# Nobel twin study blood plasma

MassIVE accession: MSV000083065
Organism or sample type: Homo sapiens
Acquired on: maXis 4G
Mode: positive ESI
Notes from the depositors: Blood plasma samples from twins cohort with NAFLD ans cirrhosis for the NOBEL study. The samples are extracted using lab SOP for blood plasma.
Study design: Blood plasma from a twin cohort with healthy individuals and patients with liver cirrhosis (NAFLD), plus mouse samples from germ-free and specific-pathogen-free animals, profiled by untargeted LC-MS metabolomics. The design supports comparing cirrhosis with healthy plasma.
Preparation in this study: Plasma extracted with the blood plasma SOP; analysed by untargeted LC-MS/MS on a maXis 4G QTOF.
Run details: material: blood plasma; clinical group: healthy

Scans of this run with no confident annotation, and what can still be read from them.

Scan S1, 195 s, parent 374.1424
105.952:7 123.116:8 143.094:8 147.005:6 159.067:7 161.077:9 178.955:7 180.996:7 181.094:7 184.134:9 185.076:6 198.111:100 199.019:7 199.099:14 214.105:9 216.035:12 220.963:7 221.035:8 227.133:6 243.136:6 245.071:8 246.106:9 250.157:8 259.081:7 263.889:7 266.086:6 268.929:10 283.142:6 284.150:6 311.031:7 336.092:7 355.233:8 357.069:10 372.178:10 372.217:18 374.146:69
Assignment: Precursor loses C6H8O6 to 198.111. Fragments with one fitting formula: 159.067 C8H7N4+. Formula: undetermined. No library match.

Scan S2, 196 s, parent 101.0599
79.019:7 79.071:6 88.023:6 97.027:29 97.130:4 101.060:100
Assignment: Ion formula probably C5H9O2+.

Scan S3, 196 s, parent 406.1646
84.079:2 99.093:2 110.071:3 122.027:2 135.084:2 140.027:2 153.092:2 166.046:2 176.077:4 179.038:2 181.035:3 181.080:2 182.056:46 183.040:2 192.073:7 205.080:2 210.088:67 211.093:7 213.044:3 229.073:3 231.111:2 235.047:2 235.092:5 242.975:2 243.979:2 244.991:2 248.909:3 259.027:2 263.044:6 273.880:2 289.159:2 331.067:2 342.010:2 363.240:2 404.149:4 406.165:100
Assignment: Ion formula probably C19H25ClN5O3+. (p = 0.57).
Assigned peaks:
110.071 = C5H8N3+
181.035 = C6H5N4O3+
182.056 = C7H8N3O3+
210.088 = C9H12N3O3+ (C10H13ClN2 lost)
229.073 = C11H9N4O2+ (C8H16ClNO lost)
406.165 = C19H25ClN5O3+ (precursor)

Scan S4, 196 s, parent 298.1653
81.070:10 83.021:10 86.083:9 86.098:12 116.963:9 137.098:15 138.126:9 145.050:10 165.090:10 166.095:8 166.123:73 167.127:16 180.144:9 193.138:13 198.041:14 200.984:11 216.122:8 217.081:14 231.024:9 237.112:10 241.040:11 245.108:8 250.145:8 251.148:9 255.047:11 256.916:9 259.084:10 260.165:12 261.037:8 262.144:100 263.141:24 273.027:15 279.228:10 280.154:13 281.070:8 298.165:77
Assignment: Ion C15H24NO5+, likely [M+H]+ of C15H23NO5; structure open. (p = 0.82).
Assigned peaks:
81.070 = C6H9+
145.050 = C6H9O4+ (C9H15NO lost)
166.123 = C10H16NO+ (C5H8O4 lost)
198.041 = C8H8NO5+ (C7H16 lost)
237.112 = C13H17O4+ (C2H7NO lost)
262.144 = C15H20NO3+ (2 H2O lost)
280.154 = C15H22NO4+ (H2O lost)
298.165 = C15H24NO5+ (precursor)
Possible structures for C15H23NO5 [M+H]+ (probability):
Streptovitacin A, CC1CC(C)(O)CC(C(O)CC2CC(=O)N=C(O)C2)C1=O (38%)
none of these (62%)

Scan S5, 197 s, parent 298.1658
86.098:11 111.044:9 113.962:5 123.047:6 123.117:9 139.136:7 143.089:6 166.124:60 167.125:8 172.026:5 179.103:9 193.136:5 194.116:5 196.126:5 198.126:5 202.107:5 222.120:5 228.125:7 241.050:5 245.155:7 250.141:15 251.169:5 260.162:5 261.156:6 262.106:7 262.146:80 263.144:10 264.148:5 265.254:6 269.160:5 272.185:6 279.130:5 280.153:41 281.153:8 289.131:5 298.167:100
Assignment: Ion formula C15H24NO5+; adduct and structure open. This scan alone may not settle the call.

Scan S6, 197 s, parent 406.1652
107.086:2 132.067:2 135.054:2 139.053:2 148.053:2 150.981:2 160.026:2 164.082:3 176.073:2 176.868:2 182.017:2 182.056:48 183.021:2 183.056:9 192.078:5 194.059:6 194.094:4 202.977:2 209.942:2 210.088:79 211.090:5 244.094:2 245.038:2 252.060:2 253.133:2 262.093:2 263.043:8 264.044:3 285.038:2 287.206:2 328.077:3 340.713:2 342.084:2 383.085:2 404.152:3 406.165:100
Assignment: Ion formula probably C19H25ClN5O3+. (p = 0.57).
Assigned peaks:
182.056 = C7H8N3O3+
183.056 = C11H7N2O+
192.078 = C9H10N3O2+
194.059 = C13H8NO+
194.094 = C8H17ClNO2+
210.088 = C9H12N3O3+ (C10H13ClN2 lost)
406.165 = C19H25ClN5O3+ (precursor)

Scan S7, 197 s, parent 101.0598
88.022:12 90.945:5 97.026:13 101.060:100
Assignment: Ion formula probably C5H9O2+. This scan alone may not settle the call.

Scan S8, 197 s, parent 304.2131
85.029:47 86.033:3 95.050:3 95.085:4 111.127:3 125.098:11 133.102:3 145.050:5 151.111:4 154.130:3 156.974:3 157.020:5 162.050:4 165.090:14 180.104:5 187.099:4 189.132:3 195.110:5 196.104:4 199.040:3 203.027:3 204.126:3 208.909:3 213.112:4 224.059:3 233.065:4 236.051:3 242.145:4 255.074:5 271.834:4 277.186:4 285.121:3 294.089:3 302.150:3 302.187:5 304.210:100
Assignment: Fragments with one fitting formula: 145.050 C6H9O4+, 95.085 C7H11+, 95.050 C6H7O+, 85.029 C4H5O2+. Formula: undetermined. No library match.

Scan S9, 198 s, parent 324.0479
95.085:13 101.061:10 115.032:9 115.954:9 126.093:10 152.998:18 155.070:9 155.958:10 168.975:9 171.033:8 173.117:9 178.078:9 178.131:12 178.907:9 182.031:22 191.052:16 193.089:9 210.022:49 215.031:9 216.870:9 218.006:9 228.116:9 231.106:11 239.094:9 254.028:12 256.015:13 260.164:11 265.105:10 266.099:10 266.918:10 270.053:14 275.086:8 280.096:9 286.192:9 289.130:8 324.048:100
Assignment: Ion formula probably C13H14N3O3S2+. This scan alone may not settle the call.

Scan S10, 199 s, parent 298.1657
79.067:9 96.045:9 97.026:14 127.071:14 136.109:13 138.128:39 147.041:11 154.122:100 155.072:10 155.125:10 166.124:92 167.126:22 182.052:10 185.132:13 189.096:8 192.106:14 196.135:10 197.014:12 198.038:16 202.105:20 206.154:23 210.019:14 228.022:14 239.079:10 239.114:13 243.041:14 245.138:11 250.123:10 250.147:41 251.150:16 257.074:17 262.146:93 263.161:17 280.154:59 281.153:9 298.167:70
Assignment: Ion formula C15H24NO5+; adduct and structure open. This scan alone may not settle the call.

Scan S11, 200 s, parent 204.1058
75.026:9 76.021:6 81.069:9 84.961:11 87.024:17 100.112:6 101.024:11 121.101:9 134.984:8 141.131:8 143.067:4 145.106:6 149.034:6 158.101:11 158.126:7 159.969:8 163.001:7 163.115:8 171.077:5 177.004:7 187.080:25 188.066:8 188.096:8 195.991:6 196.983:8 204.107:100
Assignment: Ion formula probably C9H18NO2S+. This scan alone may not settle the call.

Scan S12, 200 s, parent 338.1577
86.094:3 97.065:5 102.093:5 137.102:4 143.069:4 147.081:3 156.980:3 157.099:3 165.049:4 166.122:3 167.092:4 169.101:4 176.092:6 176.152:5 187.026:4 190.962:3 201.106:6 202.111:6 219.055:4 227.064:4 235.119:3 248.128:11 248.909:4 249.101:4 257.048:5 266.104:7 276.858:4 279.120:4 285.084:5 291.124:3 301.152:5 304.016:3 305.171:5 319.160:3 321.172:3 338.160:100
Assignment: Fragments with one fitting formula: 169.101 C13H13+, 167.092 C6H15O5+, 97.065 C6H9O+. Formula: undetermined. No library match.

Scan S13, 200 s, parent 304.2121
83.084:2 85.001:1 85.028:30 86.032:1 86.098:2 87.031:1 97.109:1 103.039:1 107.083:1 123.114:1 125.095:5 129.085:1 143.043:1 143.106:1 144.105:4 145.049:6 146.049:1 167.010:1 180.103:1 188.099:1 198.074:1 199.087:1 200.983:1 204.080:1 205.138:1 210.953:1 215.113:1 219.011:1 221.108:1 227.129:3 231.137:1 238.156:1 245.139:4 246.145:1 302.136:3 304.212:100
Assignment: Ion formula C15H30NO5+; adduct and structure open. This scan alone may not settle the call. (p = 0.94).
Assigned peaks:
85.028 = C4H5O2+
143.106 = C8H15O2+ (C7H15NO3 lost)
145.049 = C6H9O4+ (C9H21NO lost)
245.139 = C12H21O5+ (C3H9N lost)
304.212 = C15H30NO5+ (precursor)

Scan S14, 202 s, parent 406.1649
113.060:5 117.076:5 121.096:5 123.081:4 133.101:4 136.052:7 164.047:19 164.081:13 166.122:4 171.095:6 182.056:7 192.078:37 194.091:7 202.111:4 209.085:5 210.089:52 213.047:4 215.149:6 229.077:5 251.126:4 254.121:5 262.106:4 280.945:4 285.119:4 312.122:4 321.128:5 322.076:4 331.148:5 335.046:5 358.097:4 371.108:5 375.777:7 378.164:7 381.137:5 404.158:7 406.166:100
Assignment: Fragments with one fitting formula: 133.101 C10H13+, 123.081 C8H11O+, 113.060 C6H9O2+. Formula: undetermined. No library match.

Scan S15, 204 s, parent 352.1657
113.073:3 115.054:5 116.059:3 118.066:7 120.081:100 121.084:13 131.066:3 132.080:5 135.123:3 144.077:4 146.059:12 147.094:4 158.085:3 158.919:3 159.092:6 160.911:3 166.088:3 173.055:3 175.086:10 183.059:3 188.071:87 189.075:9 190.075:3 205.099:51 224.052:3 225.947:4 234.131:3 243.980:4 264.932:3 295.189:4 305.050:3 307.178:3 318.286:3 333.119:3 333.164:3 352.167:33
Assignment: Tentatively H-phe-trp-oh, NC(Cc1ccccc1)C(=O)NC(Cc1c[nH]c2ccccc12)C(=O)O or a related isomer (C20H21N3O3, [M+H]+). This scan alone may not settle the call. (p = 0.69).
Assigned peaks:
115.054 = C9H7+
118.066 = C8H8N+
120.081 = C8H10N+
159.092 = C10H11N2+ (C10H11NO3 lost)
175.086 = C10H11N2O+ (C10H11NO2 lost)
188.071 = C11H10NO2+ (C9H12N2O lost)
352.167 = C20H22N3O3+ (precursor)
Possible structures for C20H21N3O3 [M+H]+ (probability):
H-phe-trp-oh, NC(Cc1ccccc1)C(=O)NC(Cc1c[nH]c2ccccc12)C(=O)O (39%)
none of these (61%)

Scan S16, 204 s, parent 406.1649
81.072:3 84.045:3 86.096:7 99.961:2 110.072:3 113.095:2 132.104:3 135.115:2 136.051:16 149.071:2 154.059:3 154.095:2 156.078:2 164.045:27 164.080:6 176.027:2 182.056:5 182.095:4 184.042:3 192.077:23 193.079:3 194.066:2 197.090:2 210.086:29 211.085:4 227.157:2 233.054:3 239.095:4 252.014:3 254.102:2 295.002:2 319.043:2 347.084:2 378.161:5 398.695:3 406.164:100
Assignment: Ion formula probably C19H25ClN5O3+. (p = 0.58).
Assigned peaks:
84.045 = C4H6NO+
86.096 = C5H12N+
110.072 = C5H8N3+
113.095 = C7H13O+
136.051 = C6H6N3O+
149.071 = C8H9N2O+
164.045 = C7H6N3O2+
176.027 = C10H7ClN+
182.056 = C7H8N3O3+
182.095 = C7H17ClNO2+
192.077 = C9H10N3O2+
239.095 = C12H16ClN2O+ (C7H9N3O2 lost)
254.102 = C7H17ClN5O3+ (C12H8 lost)
406.164 = C19H25ClN5O3+ (precursor)
